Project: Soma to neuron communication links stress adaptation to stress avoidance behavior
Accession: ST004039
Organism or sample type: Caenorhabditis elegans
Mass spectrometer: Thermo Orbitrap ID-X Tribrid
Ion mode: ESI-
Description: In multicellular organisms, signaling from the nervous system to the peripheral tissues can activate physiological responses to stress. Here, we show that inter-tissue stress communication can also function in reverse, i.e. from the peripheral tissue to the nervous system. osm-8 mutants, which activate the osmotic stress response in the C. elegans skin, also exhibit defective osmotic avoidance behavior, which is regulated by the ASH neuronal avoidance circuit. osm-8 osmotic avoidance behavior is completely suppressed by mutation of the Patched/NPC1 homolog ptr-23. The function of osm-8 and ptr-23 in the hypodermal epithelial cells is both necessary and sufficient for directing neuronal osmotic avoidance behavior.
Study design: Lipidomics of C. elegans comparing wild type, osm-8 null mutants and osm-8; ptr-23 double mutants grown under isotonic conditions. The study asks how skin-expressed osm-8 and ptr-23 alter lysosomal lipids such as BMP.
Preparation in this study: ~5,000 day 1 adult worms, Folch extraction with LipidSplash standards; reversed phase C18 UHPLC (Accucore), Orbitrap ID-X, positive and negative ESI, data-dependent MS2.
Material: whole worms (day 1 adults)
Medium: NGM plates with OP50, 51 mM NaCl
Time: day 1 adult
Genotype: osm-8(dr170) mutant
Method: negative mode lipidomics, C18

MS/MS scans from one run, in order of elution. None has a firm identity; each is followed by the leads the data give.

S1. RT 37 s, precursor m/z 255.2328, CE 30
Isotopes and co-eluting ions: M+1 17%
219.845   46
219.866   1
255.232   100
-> Composition C16H31O2-; not identified further. This scan alone may not settle the call.

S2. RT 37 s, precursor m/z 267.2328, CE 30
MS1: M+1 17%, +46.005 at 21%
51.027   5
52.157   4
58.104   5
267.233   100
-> Composition C17H31O2-; not identified further. This scan alone may not settle the call.

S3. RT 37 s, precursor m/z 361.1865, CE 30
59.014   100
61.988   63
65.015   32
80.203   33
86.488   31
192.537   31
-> Best ion formula, uncertain: C17H29O8-. Some main peaks are unassigned, so the spectrum may be mixed. The spectrum may be mixed.

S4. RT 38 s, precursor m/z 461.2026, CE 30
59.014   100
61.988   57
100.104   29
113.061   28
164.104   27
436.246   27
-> Best ion formula, uncertain: C21H33O11-. This scan alone may not settle the call. The spectrum may be mixed.

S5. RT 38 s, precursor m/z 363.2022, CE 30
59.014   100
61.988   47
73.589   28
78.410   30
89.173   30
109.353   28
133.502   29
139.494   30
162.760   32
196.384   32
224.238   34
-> Best ion formula, uncertain: C17H31O8-. This scan alone may not settle the call. Some main peaks are unassigned, so the spectrum may be mixed. The spectrum may be mixed.

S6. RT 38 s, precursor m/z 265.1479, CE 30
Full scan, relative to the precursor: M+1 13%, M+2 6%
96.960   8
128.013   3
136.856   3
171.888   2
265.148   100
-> Best ion formula, uncertain: C12H25O4S-. This scan alone may not settle the call. (p = 0.70).
Chance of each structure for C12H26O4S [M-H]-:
  Dodecyl sulfate, CCCCCCCCCCCCOS(=O)(=O)O: 11%
  not listed: 89%
Fragment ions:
  265.148 C12H25O4S- (precursor)
  96.960 HO4S-

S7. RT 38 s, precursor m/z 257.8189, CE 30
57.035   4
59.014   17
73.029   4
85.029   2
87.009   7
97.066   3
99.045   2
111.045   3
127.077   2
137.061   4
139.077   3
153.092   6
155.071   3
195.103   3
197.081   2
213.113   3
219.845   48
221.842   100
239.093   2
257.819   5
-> Reads as inorganic or metal-containing ion. This scan alone may not settle the call. (p = 0.78) The spectrum may be mixed.

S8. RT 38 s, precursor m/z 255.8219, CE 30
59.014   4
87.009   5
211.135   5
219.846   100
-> Reads as inorganic or metal-containing ion. (p = 0.65) The spectrum may be mixed.

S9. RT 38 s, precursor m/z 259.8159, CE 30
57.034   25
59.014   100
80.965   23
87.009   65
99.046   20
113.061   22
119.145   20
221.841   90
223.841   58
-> Precursor loses HCl to 223.841. Formula: undetermined. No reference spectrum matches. The spectrum may be mixed.

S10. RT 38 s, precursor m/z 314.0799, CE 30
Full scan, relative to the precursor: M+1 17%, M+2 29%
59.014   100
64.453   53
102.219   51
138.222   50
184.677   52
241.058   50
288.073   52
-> Best ion formula, uncertain: C14H17ClNO5-. Another ion of the same compound would help confirm this. Some main peaks are unassigned, so the spectrum may be mixed.

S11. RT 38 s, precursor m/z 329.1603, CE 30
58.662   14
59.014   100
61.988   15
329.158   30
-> Composition C16H25O7-; not identified further. This scan alone may not settle the call. (p = 0.96) The spectrum may be mixed.
Fragment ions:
  329.158 C16H25O7- (precursor)
  59.014 C2H3O2-

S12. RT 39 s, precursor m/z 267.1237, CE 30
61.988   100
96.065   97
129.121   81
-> Best ion formula, uncertain: C14H19O5-. Another ion of the same compound would help confirm this. The spectrum may be mixed.

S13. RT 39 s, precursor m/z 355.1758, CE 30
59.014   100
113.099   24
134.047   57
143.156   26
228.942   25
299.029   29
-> Best ion formula, uncertain: C18H27O7-. This scan alone may not settle the call. Some main peaks are unassigned, so the spectrum may be mixed. The spectrum may be mixed.

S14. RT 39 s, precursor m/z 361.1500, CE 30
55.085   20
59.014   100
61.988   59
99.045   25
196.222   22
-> Best ion formula, uncertain: C16H25O9-. (p = 0.60) The spectrum may be mixed.
Fragment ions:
  99.045 C5H7O2-
  59.014 C2H3O2-

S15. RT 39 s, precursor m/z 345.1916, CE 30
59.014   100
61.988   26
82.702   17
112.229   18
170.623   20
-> Best ion formula, uncertain: C17H29O7-. (p = 0.64) The spectrum may be mixed.
Fragment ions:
  59.014 C2H3O2-

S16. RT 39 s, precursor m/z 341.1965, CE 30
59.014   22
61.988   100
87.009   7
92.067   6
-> Composition C18H29O6-; not identified further. This scan alone may not settle the call. Some main peaks are unassigned, so the spectrum may be mixed. The spectrum may be mixed.
